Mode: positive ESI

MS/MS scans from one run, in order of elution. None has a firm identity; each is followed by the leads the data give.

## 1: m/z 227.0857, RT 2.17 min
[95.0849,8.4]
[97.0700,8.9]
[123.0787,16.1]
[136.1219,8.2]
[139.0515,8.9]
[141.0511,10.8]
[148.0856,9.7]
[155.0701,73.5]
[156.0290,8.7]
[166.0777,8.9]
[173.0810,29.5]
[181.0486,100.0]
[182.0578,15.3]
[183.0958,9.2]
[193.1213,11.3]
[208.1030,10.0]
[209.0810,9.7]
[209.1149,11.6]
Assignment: Fragments with one fitting formula: 95.0849 C7H11+.

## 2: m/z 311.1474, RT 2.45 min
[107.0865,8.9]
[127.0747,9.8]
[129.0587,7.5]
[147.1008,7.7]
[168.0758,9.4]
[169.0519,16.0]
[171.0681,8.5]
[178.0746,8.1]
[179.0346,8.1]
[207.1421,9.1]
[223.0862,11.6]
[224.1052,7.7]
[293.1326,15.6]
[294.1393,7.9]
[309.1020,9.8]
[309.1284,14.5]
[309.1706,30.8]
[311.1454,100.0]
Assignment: Fragments with one fitting formula: 168.0758 C7H10N3O2+.

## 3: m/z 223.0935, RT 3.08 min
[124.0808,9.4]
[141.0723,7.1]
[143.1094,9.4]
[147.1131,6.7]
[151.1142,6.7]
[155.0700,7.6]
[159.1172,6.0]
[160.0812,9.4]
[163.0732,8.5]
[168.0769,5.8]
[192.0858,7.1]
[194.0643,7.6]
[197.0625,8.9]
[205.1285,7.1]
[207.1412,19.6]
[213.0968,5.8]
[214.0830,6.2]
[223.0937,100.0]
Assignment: Losses from the precursor: C2H4O2 to 163.0732. Fragments with one fitting formula: 155.0700 C8H11O3+.

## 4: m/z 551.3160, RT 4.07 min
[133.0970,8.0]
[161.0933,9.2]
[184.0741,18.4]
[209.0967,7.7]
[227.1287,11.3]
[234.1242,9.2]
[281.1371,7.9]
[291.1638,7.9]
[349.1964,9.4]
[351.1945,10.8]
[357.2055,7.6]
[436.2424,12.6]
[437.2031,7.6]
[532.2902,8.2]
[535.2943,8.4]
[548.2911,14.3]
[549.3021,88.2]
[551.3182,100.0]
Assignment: Fragments with one fitting formula: 133.0970 C5H13N2O2+.

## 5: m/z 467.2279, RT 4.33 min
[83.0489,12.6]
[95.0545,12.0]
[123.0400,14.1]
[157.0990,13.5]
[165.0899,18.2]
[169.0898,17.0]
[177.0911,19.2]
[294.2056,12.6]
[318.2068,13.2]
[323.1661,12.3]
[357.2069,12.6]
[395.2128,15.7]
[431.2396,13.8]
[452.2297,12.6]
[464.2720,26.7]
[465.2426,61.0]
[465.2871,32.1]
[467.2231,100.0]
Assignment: Fragments with one fitting formula: 83.0489 C5H7O+.

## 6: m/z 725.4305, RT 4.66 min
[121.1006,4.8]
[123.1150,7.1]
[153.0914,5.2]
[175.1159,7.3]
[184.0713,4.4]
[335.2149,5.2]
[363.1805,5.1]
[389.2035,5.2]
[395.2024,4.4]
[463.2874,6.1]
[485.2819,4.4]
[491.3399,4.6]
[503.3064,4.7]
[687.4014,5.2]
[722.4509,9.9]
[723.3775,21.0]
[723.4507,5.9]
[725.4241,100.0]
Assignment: Fragments with one fitting formula: 153.0914 C9H13O2+, 121.1006 C9H13+.

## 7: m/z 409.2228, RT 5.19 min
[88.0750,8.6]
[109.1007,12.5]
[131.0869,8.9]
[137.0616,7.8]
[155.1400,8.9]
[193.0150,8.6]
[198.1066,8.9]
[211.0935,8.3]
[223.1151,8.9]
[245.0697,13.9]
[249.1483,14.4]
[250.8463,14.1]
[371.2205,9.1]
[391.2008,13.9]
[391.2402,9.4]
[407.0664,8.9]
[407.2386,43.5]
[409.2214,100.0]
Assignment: Fragments with one fitting formula: 109.1007 C8H13+, 88.0750 C4H10NO+.

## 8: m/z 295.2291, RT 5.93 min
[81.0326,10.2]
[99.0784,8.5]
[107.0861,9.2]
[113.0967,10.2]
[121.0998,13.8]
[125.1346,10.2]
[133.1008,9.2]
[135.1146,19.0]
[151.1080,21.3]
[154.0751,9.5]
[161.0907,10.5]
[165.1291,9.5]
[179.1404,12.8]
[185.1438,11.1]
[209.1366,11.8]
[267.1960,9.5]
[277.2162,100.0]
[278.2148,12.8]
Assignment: Fragments with one fitting formula: 107.0861 C8H11+.

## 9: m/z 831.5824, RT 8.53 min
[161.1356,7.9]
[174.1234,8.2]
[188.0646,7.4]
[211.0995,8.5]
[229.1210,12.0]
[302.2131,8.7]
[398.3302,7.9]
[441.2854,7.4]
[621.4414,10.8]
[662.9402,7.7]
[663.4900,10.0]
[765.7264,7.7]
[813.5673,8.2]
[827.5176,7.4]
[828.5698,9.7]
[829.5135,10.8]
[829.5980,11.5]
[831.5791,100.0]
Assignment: Tentative composition C42H85N2NaO10P+. Another ion of the same compound would help confirm this. Estimated probability 0.70.
Assigned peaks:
229.1210 C15H17O2+
831.5791 C42H85N2NaO10P+ (precursor)

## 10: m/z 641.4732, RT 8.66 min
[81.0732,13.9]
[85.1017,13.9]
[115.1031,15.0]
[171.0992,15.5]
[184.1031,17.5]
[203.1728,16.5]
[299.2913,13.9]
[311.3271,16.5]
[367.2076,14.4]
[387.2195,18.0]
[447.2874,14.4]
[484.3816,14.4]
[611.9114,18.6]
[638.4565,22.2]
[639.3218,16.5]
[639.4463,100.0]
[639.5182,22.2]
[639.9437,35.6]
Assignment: Fragments with one fitting formula: 85.1017 C6H13+.
